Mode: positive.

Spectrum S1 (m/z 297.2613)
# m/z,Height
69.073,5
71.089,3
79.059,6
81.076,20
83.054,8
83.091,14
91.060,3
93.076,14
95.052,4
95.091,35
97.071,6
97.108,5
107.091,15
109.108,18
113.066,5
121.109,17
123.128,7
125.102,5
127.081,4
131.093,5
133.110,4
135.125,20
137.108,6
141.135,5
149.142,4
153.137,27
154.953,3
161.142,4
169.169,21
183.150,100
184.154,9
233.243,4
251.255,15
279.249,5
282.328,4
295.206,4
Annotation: Mass differences fit CH2O2 to 251.255. By mass alone: 169.169 C10H21N2+. No formula scored well. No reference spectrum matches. tR 7.1 min.

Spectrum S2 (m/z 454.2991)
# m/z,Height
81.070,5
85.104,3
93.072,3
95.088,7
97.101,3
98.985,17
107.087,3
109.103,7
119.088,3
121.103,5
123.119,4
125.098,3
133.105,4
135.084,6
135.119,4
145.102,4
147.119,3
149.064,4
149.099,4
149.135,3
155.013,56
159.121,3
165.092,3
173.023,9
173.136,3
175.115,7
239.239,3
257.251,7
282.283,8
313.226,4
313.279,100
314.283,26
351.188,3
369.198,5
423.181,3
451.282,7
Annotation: Best ion formula, uncertain: C21H45NO7P+. tR 6.3 min.

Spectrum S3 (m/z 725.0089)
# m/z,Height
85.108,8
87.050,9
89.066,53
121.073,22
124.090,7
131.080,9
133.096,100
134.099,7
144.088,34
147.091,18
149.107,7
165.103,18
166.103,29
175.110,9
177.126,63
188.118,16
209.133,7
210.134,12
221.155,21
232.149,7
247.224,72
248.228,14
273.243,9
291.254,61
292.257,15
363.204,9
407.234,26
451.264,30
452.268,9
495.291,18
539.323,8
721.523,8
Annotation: By mass alone: 133.096 C5H13N2O2+, 131.080 C5H11N2O2+. No formula scored well. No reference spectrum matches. tR 6.9 min.

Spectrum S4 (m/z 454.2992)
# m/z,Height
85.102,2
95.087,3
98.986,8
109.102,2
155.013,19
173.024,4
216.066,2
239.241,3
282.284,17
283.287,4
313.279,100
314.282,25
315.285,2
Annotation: The ion is C21H45NO7P+. Much of the strong signal is not assigned to this ion. tR 6.4 min.

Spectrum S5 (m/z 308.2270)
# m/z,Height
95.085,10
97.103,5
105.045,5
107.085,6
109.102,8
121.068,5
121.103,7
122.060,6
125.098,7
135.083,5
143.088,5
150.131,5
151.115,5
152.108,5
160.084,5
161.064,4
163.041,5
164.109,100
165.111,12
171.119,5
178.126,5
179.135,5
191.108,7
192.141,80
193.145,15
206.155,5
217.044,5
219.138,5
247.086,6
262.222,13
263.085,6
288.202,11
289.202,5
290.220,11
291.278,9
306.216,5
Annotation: Mass differences fit CH2O2 to 262.222. No formula scored well. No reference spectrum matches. tR 6.3 min.

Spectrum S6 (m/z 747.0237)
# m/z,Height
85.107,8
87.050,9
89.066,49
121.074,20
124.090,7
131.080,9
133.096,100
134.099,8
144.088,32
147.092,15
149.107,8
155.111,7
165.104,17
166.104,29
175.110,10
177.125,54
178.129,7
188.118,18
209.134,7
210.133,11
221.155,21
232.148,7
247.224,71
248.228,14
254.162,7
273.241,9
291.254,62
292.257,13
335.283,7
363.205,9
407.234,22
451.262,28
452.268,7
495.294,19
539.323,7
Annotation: By mass alone: 133.096 C5H13N2O2+, 131.080 C5H11N2O2+. No formula scored well. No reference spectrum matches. tR 6.9 min.

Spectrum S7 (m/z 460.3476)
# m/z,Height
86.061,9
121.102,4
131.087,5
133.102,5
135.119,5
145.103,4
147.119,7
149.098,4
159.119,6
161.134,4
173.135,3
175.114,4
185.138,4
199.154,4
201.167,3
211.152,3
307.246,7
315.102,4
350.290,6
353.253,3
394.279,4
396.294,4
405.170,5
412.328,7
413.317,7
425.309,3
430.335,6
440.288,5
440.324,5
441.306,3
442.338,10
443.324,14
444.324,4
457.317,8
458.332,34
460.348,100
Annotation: Mass differences fit NH3 to 443.324, H2O to 442.338, CH2O to 430.335. By mass alone: 121.102 C9H13+, 86.061 C4H8NO+. No formula scored well. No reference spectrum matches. tR 6.3 min.

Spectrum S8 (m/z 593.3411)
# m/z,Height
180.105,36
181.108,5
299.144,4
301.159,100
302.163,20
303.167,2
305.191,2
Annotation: Best ion formula, uncertain: C33H45N4O6+. A better scan would help confirm this. tR 6.7 min.
Ranked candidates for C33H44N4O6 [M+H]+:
Urobilinogen, CCC1=C(C)C(Cc2[nH]c(Cc3[nH]c(CC4NC(=O)C(C)=C4CC)c(C)c3CCC(=O)O)c(CCC(=O)O)c2C)NC1=O 0.24
something else 0.76
Peak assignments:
301.159 = C22H21O+
299.144 = C22H19O+

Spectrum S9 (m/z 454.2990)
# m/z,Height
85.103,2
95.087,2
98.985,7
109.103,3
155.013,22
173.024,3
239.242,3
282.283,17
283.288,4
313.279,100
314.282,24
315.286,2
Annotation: The ion is C21H45NO7P+. Much of the strong signal is not assigned to this ion. tR 6.4 min.

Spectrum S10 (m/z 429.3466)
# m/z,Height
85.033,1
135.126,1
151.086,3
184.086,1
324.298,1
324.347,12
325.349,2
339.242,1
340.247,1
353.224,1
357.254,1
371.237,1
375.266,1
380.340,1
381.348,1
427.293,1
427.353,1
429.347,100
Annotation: Formula candidates: C27H45N2O2+ (52% of fragment height). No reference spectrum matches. tR 7.1 min.

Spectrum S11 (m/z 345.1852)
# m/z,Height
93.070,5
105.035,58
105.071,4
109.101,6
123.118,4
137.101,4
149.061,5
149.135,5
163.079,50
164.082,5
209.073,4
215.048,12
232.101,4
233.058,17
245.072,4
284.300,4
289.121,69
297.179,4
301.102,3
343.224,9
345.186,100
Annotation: Mass differences fit C4H8 to 289.121. By mass alone: 123.118 C9H15+. Formula candidates: C16H29N2O4S+ (82% of fragment height). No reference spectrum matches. tR 6.4 min.

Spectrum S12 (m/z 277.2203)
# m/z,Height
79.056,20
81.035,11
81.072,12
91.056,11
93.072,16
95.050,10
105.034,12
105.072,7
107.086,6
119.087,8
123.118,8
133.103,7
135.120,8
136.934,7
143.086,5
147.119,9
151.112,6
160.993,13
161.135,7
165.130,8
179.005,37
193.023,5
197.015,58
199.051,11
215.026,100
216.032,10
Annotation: By mass alone: 123.118 C9H15+, 79.056 C6H7+. No formula scored well. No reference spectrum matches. tR 6.7 min.

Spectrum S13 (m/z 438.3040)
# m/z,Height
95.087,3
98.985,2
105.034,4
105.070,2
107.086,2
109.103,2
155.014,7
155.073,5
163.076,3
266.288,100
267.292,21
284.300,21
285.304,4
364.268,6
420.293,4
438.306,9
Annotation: The ion is C21H45NO6P+. tR 6.6 min.

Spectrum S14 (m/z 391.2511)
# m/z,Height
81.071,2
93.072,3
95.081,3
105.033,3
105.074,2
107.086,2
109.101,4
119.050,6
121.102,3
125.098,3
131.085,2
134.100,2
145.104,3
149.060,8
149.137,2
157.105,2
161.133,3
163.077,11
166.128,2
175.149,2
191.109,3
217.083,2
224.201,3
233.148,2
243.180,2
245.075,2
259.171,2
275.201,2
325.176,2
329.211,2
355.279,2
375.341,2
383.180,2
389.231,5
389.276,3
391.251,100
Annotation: By mass alone: 125.098 C8H13O+, 121.102 C9H13+, 107.086 C8H11+, 81.071 C6H9+. No formula scored well. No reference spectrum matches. tR 6.4 min.

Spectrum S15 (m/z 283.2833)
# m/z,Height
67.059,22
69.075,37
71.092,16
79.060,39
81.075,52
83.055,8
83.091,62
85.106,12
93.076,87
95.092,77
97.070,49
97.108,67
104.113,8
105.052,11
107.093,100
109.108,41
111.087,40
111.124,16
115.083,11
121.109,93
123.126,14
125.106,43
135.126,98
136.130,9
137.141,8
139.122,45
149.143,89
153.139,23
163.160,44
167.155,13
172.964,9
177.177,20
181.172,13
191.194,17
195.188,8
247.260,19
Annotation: Mass differences fit 2 H2O to 247.260. By mass alone: 153.139 C9H17N2+. No formula scored well. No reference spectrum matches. tR 7.1 min.

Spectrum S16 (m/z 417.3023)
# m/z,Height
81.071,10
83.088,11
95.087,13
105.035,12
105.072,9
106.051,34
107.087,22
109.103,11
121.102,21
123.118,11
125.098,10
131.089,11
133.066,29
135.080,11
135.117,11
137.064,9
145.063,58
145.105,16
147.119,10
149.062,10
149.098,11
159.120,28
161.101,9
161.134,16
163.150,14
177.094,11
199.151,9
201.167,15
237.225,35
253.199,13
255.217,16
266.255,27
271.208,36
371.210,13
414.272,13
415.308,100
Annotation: Best ion formula, uncertain: C26H41O4+. Much of the strong signal is not assigned to this ion. tR 6.3 min.

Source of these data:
Organism: Homo sapiens
MS platform: impact
Method: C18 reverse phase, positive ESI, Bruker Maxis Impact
Material: feces
Extract: methanol-water (1:1)
Clinical group: type 1 diabetes
Dataset: SEED Grants - - Fecal
Tags: GNPS, SEED Grants, Metabolomics, Fecal
